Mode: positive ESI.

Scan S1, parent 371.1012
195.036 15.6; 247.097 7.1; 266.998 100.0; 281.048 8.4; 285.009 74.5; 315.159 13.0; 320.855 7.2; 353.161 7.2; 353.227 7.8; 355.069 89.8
Reads as siloxane background ion. Estimated probability 0.95. It comes off at 1.7 min.

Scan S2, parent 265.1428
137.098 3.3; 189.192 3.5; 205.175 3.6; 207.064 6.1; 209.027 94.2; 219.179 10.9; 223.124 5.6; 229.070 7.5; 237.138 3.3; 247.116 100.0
Composition C15H21O4+; not identified further. A better scan would help confirm this. Some main peaks are unassigned, so the spectrum may be mixed. It comes off at 3.2 min.

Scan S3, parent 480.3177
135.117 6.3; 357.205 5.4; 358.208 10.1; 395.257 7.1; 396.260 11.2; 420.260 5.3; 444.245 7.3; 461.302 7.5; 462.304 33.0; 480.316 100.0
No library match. No confident formula. Small ions: 135.117 C10H15+. It comes off at 4.2 min.

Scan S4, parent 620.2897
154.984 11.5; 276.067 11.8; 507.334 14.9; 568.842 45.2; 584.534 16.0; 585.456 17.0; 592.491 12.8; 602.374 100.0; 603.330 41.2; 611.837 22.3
Best ion formula, uncertain: C28H46NO14+. A better scan would help confirm this. Some main peaks are unassigned, so the spectrum may be mixed. It comes off at 4.8 min.

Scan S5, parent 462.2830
147.116 35.1 = C11H15+; 165.127 49.8 = C11H17O+; 205.158 76.9 = C14H21O+; 273.221 48.8 = C19H29O+; 287.199 26.6 = C19H27O2+; 317.210 20.1 = C20H29O3+; 339.267 66.6 = C24H35O+; 357.278 51.4 = C24H37O2+; 383.258 25.7 = C25H35O3+ (loss of CH5NO3); 401.267 100.0 = C25H37O4+ (loss of CH3NO2)
Best ion formula, uncertain: C26H40NO6+. Estimated probability 0.55. It comes off at 5.0 min.

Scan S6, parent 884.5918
121.064 21.6 = C8H9O+; 131.070 12.0 = C6H11O3+; 133.086 100.0 = C6H13O3+; 147.080 22.3 = C10H11O+; 149.096 9.0 = C10H13O+; 165.091 19.7 = C10H13O2+; 177.112 19.7 = C8H17O4+; 233.189 72.8 = C16H25O+; 259.205 8.7 = C18H27O+; 277.216 80.7 = C18H29O2+
Likely formula C44H82O16 ([M+NH4]+, ion C44H86NO16+). Estimated probability 0.72. It comes off at 5.6 min.
Structure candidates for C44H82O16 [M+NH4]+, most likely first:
- CC(C)(C)CC(C)(C)c1ccc(OCCOCCOCCOCCOCCOCCOCCOCCOCCOCCOCCOCCOCCOCCOCCO)cc1: 42%
- CCCCCCCCc1ccc(OCCOCCOCCOCCOCCOCCOCCOCCOCCOCCOCCOCCOCCOCCOCCO)cc1: 12%
- something else: 46%

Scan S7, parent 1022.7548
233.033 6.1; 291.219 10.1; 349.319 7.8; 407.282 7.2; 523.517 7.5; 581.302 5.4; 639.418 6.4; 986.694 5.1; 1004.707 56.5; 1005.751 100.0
Best ion formula, uncertain: C51H108NO18+. A better scan would help confirm this. It comes off at 6.1 min.

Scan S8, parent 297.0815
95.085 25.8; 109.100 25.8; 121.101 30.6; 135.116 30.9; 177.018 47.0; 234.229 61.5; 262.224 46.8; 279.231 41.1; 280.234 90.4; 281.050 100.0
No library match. No confident formula. Small ions: 95.085 C7H11+. It comes off at 6.6 min.

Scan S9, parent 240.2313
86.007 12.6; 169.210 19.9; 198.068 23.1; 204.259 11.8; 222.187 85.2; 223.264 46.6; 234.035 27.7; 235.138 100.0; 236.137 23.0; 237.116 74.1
Best ion formula, uncertain: C15H30NO+. Some main peaks are unassigned, so the spectrum may be mixed. It comes off at 7.5 min.

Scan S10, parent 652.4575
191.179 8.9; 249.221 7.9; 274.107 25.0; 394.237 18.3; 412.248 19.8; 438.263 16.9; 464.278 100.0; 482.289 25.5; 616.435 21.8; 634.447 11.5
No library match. Ranked ion formulas (unconfirmed): C40H62NO6+ (score 0.38, explains 100%). Neutral losses: H2O to 634.447, 2 H2O to 616.435. It comes off at 9.1 min.

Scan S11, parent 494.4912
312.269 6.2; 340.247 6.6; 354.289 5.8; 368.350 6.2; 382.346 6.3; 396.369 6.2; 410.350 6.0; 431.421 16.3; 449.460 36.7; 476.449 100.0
Best ion formula, uncertain: C32H64NO2+. Some main peaks are unassigned, so the spectrum may be mixed. It comes off at 11.0 min.

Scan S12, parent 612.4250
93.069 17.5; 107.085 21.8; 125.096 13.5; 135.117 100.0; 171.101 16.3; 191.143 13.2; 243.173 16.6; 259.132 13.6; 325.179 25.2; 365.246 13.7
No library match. Ranked ion formulas (unconfirmed): C37H58NO6+ (score 0.57, explains 96%). Under C37H58NO6+: fragments: 365.246 C25H33O2+, 325.179 C21H25O3+, 259.132 C16H19O3+, 243.173 C17H23O+, 191.143 C13H19O+, 171.101 C9H15O3+, 135.117 C10H15+, 125.096 C8H13O+, 107.085 C8H11+, 93.069 C7H9+. It comes off at 11.1 min.

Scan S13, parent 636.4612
191.179 5.9 = C14H23+; 206.081 5.6 = C11H12NO3+; 368.221 4.3 = C23H30NO3+; 386.232 12.1 = C23H32NO4+; 394.237 5.4 = C25H32NO3+; 412.248 11.0 = C25H34NO4+; 428.279 10.9 = C26H38NO4+; 600.440 4.7 = C40H58NO3+ (loss of 2 H2O); 618.450 100.0 = C40H60NO4+ (loss of H2O); 636.460 57.5 = precursor
Likely formula C40H61NO5 ([M+H]+, ion C40H62NO5+). Estimated probability 0.77. It comes off at 12.1 min.

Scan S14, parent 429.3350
95.085 10.6 = C7H11+; 107.085 13.8 = C8H11+; 109.101 12.4 = C8H13+; 163.148 12.6 = C12H19+; 165.091 12.8 = C10H13O2+; 191.106 23.4 = C12H15O2+; 341.017 23.7; 393.315 32.6 = C28H41O+ (loss of 2 H2O); 411.326 33.8 = C28H43O2+ (loss of H2O); 429.335 100.0 = precursor
Likely formula C28H44O3 ([M+H]+, ion C28H45O3+). Estimated probability 0.72. It comes off at 12.2 min.
Structure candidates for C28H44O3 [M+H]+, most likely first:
- Ergosterol peroxide, CC(C)C(C)C=CC(C)C1CCC2C1(C)CCC1C23C=CC2(CC(O)CCC12C)OO3: 18%
- CC1=CCCC2(C)C(CCC2C(C)C=CC(C)C(C)C)C(=O)CC2OC(CC1)CC2=O: 7%
- CC(C)C(C)C=CC(C)C1CCC2C(=CC3OOCC4=C3CC(O)CC4)CCCC21C: 3%
- something else: 72%

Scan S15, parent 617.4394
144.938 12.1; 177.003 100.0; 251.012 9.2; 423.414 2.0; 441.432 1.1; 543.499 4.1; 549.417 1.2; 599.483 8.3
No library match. Ranked ion formulas (unconfirmed): C37H61O7+ (score 0.46, explains 52%). It comes off at 12.8 min.

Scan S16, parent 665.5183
105.070 6.1 = C8H9+; 171.149 12.5 = C9H19N2O+; 199.144 7.0 = C10H19N2O2+; 217.154 18.1 = C10H21N2O3+; 336.289 5.3 = C21H38NO2+; 354.300 5.6 = C21H40NO3+; 355.299 5.4 = C25H39O+; 384.325 45.5 = C26H42NO+; 421.378 91.5 = C26H49N2O2+; 449.373 100.0 = C27H49N2O3+
Best ion formula, uncertain: C37H69N4O6+. Estimated probability 0.63. It comes off at 13.3 min.

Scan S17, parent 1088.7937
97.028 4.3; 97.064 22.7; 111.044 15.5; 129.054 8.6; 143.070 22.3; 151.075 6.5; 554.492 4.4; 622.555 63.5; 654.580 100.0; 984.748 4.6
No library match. No confident formula. Small ions: 143.070 C7H11O3+, 129.054 C6H9O3+, 111.044 C6H7O2+. It comes off at 15.1 min.

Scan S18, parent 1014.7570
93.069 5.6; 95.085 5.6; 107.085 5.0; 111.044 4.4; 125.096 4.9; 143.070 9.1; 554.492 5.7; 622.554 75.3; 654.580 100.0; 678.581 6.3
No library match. No confident formula. Small ions: 143.070 C7H11O3+, 107.085 C8H11+, 95.085 C7H11+, 93.069 C7H9+. It comes off at 16.5 min.

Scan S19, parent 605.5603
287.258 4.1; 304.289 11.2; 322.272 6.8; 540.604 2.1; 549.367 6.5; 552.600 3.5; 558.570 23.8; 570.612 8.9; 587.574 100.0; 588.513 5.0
Reads as inorganic or metal-containing ion. Estimated probability 0.65. It comes off at 16.6 min.

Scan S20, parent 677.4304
415.203 44.3 = C24H32O4P+; 471.265 15.2 = C28H40O4P+; 491.234 20.3 = C30H36O4P+; 509.244 35.2 = C30H38O5P+; 547.297 37.7 = C34H44O4P+; 565.307 100.0 = C34H46O5P+; 603.359 36.3 = C38H52O4P+ (loss of C4H10O); 621.369 77.1 = C38H54O5P+ (loss of C4H8); 659.421 26.2 = C42H60O4P+ (loss of H2O); 677.430 19.0 = precursor
Best ion formula, uncertain: C42H62O5P+. Estimated probability 0.51. It comes off at 17.2 min.

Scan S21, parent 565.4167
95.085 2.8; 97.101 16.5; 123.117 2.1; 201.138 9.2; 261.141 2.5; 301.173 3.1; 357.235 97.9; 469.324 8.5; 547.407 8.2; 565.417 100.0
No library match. Ranked ion formulas (unconfirmed): C30H58N2NaO6+ (score 0.13, explains 100%). Small ions: 97.101 C7H13+. It comes off at 18.6 min.

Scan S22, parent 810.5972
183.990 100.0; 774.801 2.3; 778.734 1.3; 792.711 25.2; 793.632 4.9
Best ion formula, uncertain: C46H85NO8P+. Some main peaks are unassigned, so the spectrum may be mixed. It comes off at 20.2 min.

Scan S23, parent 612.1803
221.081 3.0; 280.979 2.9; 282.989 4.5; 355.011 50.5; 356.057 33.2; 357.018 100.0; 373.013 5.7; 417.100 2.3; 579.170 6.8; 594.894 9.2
Reads as siloxane background ion. A better scan would help confirm this. Estimated probability 0.93. It comes off at 21.1 min.

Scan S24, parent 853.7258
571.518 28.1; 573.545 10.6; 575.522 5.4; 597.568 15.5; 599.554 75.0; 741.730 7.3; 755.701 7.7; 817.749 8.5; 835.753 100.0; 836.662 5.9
Best ion formula, uncertain: C55H97O6+. A better scan would help confirm this. Some main peaks are unassigned, so the spectrum may be mixed. It comes off at 25.0 min.

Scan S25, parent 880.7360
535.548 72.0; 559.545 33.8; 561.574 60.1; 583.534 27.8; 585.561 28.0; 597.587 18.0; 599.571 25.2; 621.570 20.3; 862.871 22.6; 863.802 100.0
Best ion formula, uncertain: C56H98NO6+. It comes off at 26.7 min.

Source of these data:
Source given for the study: soil microbial community
Instrument: LTQ Orbitrap Velos Pro
Study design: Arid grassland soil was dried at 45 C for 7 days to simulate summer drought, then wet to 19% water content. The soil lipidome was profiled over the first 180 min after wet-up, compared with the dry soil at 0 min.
This injection: time: 0 min after wet-up; material: arid grassland soil; method: LC-MS/MS positive mode, reversed-phase lipidomics; treatment: dry soil, no rewetting
Project: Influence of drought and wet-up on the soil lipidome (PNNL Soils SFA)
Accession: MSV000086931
